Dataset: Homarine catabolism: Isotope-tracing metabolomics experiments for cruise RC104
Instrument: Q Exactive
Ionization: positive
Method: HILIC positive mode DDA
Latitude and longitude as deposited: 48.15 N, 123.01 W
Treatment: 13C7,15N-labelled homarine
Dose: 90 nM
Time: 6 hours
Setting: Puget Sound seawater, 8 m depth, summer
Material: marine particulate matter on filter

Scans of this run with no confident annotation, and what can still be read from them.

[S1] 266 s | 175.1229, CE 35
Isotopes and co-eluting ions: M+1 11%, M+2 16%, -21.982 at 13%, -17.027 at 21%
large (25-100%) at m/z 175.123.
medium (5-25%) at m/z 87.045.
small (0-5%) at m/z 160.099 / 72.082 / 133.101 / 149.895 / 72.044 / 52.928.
Tentative composition C11H15N2+.

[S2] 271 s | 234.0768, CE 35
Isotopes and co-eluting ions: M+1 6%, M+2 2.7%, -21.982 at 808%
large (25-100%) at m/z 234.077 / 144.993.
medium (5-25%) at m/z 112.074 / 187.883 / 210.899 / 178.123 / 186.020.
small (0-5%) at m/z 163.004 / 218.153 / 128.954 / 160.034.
Tentatively C[N+](C)(CCO)CCCS(=O)(=O)[O-] (C7H17NO4S, [M+Na]+). Likely class: Organic sulfonic acids and derivatives.
Candidates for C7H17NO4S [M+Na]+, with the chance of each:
C[N+](C)(CCO)CCCS(=O)(=O)[O-] 54%
other 46%
Peak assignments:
112.074: C4H11NNaO+
144.993: C3H6NaO3S+
163.004: C3H8NaO4S+
234.077: C7H17NNaO4S+ (precursor)

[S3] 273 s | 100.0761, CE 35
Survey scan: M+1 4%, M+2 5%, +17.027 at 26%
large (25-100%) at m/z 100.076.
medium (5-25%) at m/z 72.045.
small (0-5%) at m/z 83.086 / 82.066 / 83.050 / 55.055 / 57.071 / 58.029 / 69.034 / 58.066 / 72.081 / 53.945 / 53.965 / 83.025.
Ion C5H10NO+, likely [M+H]+ of C5H9NO; structure open.
Candidates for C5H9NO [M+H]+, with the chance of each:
Butyl isocyanate, CCCCN=C=O 17%
4-ethylazetidin-2-one, CCC1CC(=O)N1 7%
other 76%
Peak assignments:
55.055: C4H7+
57.071: C4H9+
58.029: C2H4NO+
58.066: C3H8N+
69.034: C4H5O+
72.045: C3H6NO+
72.081: C4H10N+
82.066: C5H8N+
83.050: C5H7O+
100.076: C5H10NO+ (precursor)
